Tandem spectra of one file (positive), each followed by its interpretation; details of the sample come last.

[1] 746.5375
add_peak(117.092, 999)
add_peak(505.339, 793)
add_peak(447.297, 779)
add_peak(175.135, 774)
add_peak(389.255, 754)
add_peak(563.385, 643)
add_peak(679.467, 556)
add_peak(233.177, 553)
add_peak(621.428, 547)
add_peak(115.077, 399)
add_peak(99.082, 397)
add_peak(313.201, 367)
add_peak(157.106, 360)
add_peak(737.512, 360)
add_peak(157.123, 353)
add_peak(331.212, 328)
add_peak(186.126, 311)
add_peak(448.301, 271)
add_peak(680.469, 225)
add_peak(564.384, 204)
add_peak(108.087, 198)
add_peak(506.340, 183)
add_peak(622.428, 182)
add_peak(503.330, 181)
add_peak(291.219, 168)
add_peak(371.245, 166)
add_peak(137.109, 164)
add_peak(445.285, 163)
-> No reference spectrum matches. Formula: undetermined. Low-mass fragments fit 137.109 C8H13N2+. RT = 567 s

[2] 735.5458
add_peak(117.092, 999) = C6H13O2+
add_peak(175.135, 642)
add_peak(108.088, 633)
add_peak(157.124, 423) = C9H17O2+
add_peak(115.076, 378) = C6H11O2+
add_peak(137.109, 376)
add_peak(233.178, 308)
add_peak(87.045, 237) = C4H7O2+
add_peak(99.081, 176) = C6H11O+
add_peak(367.273, 120)
add_peak(554.517, 96)
add_peak(101.099, 93)
add_peak(291.219, 93)
add_peak(425.320, 82)
add_peak(215.166, 73)
add_peak(282.285, 72)
add_peak(184.077, 71) = C12H10NO+
add_peak(159.142, 67)
add_peak(166.128, 64)
add_peak(251.186, 60)
add_peak(233.153, 59)
add_peak(572.534, 58)
add_peak(79.066, 57)
add_peak(309.231, 56)
add_peak(195.151, 56)
add_peak(176.140, 50)
add_peak(158.127, 49)
add_peak(349.261, 48)
-> Best ion formula, uncertain: C42H76N2O6P+. A better scan would help confirm this. RT = 568 s

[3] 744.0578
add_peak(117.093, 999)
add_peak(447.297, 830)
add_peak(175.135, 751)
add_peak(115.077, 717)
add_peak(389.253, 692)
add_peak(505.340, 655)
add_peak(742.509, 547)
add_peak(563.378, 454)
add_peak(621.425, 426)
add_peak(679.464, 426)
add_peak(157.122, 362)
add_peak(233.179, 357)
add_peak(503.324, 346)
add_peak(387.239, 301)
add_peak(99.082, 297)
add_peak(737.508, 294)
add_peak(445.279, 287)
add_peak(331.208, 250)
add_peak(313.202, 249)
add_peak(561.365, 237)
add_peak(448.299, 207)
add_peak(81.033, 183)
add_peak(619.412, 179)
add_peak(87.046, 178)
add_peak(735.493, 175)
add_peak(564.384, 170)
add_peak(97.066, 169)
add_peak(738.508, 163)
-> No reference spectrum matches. Formula: undetermined. Low-mass fragments fit 99.082 C6H11O+, 87.046 C4H7O2+. RT = 570 s

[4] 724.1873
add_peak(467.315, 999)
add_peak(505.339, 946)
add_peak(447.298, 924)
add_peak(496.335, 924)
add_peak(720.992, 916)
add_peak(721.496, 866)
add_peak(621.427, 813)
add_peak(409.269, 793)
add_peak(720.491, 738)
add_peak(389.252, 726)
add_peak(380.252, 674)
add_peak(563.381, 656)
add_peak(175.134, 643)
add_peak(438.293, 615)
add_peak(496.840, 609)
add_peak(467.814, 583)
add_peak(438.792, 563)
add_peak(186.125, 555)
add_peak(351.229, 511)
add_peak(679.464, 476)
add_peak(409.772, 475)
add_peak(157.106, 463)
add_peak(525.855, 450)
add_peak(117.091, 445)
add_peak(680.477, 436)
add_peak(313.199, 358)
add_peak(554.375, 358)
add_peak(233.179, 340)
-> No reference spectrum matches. Formula: undetermined. RT = 571 s

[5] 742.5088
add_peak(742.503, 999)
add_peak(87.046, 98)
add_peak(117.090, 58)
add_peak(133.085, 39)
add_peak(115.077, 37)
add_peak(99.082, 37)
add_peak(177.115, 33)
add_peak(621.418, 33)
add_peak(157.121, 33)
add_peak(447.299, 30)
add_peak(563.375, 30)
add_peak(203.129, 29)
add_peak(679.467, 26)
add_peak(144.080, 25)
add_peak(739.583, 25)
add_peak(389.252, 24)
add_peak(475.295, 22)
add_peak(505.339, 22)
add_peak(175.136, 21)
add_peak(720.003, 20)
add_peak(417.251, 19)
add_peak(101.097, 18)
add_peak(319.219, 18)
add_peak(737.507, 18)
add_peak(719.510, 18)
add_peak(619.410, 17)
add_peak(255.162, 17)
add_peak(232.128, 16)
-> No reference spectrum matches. Candidate ion formulas, none certain: C40H72NO11+ (score 0.12, explains 92%). Low-mass fragments fit 99.082 C6H11O+, 87.046 C4H7O2+. RT = 574 s

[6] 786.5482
add_peak(786.550, 999) = C44H78NNaO7P+ precursor
add_peak(184.075, 87)
add_peak(389.253, 56)
add_peak(505.341, 53)
add_peak(447.296, 49)
add_peak(117.092, 48) = C6H13O2+
add_peak(563.381, 33)
add_peak(175.134, 33) = C9H19O3+
add_peak(157.106, 33)
add_peak(621.420, 32)
add_peak(233.177, 26) = C12H25O4+
add_peak(186.125, 24) = C11H17NNa+
add_peak(157.122, 22) = C9H17O2+
add_peak(115.076, 22) = C6H11O2+
add_peak(679.470, 20)
add_peak(313.201, 18)
add_peak(737.508, 15)
add_peak(622.430, 14)
add_peak(783.599, 14)
add_peak(448.301, 13)
add_peak(215.148, 13)
add_peak(738.510, 13)
add_peak(99.083, 11)
add_peak(331.214, 11)
add_peak(390.257, 10)
add_peak(371.243, 10)
add_peak(680.463, 10)
add_peak(255.160, 9)
-> Best ion formula, uncertain: C44H78NNaO7P+. Another ion of the same compound would help confirm this. RT = 576 s

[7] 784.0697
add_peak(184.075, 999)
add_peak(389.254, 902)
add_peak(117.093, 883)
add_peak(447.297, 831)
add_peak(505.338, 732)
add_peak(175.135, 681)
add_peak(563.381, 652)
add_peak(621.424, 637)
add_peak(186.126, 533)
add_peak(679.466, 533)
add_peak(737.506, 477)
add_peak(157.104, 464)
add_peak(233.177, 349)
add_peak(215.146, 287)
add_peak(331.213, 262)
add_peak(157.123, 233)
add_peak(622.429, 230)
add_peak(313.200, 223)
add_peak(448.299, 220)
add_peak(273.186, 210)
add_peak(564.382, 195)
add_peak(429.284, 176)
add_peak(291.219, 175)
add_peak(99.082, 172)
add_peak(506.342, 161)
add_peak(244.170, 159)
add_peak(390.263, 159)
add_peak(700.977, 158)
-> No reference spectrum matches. Formula: undetermined. Low-mass fragments fit 99.082 C6H11O+. RT = 577 s

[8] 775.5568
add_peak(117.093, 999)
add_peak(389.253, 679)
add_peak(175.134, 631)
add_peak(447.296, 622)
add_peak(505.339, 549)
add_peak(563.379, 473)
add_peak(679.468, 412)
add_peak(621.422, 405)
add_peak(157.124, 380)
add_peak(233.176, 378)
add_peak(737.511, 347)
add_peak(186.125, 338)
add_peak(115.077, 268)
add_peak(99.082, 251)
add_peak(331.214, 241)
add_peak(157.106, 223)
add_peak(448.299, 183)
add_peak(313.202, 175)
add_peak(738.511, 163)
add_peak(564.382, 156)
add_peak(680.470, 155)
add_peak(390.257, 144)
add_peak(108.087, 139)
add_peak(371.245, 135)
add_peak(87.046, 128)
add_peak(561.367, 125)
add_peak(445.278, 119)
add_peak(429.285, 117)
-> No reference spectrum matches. Formula: undetermined. Low-mass fragments fit 87.046 C4H7O2+. RT = 578 s

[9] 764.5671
add_peak(117.092, 999) = C6H13O2+
add_peak(175.134, 891) = C9H19O3+
add_peak(108.088, 821)
add_peak(157.124, 480) = C9H17O2+
add_peak(233.177, 452) = C12H25O4+
add_peak(87.046, 434) = C4H7O2+
add_peak(115.076, 430) = C6H11O2+
add_peak(137.109, 261)
add_peak(99.081, 242) = C6H11O+
add_peak(166.128, 184)
add_peak(678.471, 158)
add_peak(184.075, 152)
add_peak(309.227, 135)
add_peak(367.271, 134)
add_peak(159.137, 128) = C9H19O2+
add_peak(291.219, 122)
add_peak(176.140, 108)
add_peak(101.098, 106) = C6H13O+
add_peak(425.309, 94) = C28H41O3+
add_peak(118.094, 88)
add_peak(215.164, 81) = C12H23O3+
add_peak(97.064, 75) = C6H9O+
add_peak(251.189, 71)
add_peak(337.107, 69)
add_peak(158.126, 68)
add_peak(173.118, 68) = C9H17O3+
add_peak(762.555, 65)
add_peak(679.459, 63)
-> A weak lead: PC O-36:6, C44H78NO7P, [M+H]+. A better scan would help confirm this. RT = 578 s

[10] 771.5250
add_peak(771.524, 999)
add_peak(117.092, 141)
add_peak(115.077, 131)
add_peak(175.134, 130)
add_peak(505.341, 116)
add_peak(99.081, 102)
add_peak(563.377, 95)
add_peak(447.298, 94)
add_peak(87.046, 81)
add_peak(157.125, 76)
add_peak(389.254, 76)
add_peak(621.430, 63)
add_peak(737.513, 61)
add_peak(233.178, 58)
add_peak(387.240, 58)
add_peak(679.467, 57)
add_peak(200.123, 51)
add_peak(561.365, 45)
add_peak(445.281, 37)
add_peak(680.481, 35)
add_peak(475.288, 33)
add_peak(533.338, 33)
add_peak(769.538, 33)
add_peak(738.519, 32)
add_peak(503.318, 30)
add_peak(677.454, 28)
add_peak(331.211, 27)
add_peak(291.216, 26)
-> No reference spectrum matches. Formula: undetermined. Low-mass fragments fit 87.046 C4H7O2+. RT = 584 s

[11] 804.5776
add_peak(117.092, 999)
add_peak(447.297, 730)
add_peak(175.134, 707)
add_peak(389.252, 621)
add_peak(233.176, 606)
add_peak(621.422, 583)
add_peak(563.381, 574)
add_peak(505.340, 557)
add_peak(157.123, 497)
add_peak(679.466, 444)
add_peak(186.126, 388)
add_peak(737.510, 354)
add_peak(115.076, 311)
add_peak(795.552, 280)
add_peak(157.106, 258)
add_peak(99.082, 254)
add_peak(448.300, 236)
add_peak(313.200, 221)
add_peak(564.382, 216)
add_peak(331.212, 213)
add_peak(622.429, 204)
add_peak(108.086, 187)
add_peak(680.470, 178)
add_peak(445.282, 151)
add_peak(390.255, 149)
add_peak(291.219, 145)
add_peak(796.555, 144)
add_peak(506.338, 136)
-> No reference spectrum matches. Formula: undetermined. RT = 589 s

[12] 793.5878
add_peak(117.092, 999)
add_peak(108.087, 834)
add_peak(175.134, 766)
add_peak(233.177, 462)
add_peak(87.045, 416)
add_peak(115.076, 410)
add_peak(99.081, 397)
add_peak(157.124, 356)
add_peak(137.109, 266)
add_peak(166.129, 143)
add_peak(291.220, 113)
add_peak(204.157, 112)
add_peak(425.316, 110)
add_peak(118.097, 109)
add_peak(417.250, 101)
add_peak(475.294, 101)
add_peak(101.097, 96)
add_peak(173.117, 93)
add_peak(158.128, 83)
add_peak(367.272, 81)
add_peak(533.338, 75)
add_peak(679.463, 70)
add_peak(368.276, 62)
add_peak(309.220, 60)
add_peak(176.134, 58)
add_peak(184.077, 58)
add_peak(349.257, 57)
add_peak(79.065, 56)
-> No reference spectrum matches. Formula: undetermined. Low-mass fragments fit 157.124 C9H17O2+, 137.109 C8H13N2+, 87.045 C4H7O2+. RT = 596 s

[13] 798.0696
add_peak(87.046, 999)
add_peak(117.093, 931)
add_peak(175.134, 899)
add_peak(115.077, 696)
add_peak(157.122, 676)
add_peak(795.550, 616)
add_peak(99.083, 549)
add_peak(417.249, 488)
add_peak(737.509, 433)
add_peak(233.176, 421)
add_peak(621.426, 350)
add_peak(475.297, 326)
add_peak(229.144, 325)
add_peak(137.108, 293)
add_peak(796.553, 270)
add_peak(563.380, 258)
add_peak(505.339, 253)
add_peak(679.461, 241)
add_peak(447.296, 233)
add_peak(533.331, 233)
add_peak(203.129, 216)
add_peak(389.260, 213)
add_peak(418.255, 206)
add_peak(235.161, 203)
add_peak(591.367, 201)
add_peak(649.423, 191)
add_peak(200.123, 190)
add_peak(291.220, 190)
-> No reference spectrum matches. Formula: undetermined. Low-mass fragments fit 117.093 C6H13O2+, 87.046 C4H7O2+. RT = 597 s

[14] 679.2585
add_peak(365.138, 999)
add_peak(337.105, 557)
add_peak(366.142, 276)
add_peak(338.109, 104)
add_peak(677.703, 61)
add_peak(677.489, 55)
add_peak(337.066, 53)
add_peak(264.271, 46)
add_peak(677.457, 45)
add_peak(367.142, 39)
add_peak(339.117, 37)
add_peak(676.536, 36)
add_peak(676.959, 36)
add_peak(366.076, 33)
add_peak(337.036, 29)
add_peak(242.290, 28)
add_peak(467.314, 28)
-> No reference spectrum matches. Candidate ion formulas, none certain: C33H43O15+ (score 0.35, explains 72%). RT = 598 s

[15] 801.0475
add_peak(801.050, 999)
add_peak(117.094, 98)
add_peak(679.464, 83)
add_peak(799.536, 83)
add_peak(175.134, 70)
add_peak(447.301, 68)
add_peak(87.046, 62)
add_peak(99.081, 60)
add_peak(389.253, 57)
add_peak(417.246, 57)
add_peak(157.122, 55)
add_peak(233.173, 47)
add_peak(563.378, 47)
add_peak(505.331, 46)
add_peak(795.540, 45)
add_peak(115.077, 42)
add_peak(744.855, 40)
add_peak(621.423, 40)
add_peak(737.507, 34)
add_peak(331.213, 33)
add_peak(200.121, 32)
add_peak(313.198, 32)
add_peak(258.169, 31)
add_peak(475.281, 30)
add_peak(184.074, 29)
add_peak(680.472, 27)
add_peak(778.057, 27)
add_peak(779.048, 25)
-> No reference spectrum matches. Formula: undetermined. Low-mass fragments fit 115.077 C6H11O2+, 87.046 C4H7O2+. RT = 599 s

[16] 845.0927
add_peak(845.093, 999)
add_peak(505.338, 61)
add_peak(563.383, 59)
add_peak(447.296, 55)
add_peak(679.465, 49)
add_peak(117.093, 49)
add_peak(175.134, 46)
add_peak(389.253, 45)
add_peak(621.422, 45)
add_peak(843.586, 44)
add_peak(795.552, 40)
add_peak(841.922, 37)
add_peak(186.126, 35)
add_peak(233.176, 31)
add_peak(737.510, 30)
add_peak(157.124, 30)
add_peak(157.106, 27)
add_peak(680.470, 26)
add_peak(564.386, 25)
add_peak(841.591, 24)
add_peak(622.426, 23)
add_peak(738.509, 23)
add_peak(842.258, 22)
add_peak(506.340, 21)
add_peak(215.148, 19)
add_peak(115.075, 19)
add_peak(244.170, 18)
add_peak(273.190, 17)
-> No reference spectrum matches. Formula: undetermined. Low-mass fragments fit 117.093 C6H13O2+. RT = 600 s

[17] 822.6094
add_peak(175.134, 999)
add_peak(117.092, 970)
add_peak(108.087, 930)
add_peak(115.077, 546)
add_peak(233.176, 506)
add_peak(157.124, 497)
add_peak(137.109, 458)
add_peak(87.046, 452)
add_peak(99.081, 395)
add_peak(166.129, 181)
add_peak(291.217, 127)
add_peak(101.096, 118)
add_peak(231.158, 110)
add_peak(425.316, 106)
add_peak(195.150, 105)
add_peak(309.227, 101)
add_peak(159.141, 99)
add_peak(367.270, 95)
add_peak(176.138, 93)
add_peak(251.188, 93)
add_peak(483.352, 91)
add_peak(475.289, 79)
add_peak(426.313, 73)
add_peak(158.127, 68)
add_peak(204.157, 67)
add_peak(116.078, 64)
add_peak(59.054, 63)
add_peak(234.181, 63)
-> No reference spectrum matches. Formula: undetermined. Low-mass fragments fit 137.109 C8H13N2+, 87.046 C4H7O2+. RT = 606 s

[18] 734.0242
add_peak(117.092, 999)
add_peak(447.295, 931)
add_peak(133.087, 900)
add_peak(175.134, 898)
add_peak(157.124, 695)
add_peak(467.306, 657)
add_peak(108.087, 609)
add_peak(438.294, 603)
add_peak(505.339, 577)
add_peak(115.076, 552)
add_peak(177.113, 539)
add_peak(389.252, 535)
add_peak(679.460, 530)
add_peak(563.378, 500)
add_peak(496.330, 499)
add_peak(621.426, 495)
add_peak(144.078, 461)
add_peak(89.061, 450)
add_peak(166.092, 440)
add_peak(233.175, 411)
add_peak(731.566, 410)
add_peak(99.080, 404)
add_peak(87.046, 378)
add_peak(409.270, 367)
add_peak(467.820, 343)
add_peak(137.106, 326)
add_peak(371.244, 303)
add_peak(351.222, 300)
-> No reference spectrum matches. Formula: undetermined. Low-mass fragments fit 89.061 C4H9O2+. Often a marker: 89.061 (polyethylene glycol unit); isomers are possible. RT = 614 s

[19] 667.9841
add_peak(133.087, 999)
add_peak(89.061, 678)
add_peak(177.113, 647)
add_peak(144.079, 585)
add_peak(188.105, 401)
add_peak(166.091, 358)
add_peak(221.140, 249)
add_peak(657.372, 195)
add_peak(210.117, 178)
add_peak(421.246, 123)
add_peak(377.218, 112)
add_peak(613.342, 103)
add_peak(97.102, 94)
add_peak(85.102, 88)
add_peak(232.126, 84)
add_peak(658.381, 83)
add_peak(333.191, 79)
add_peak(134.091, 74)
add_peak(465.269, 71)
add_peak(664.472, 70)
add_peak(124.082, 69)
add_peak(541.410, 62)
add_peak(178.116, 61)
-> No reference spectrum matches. Formula: undetermined. Low-mass fragments fit 97.102 C7H13+, 89.061 C4H9O2+, 85.102 C6H13+. Often a marker: 89.061 (polyethylene glycol unit); isomers are possible. RT = 617 s

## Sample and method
Source: Homo sapiens
MS platform: maXis
Preparation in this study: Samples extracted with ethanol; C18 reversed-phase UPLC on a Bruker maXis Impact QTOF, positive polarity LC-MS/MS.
Method: C18 RP-UPLC maXis Impact positive mode
Clinical group: healthy late preterm infant
Material: oral cavity swab
Keywords: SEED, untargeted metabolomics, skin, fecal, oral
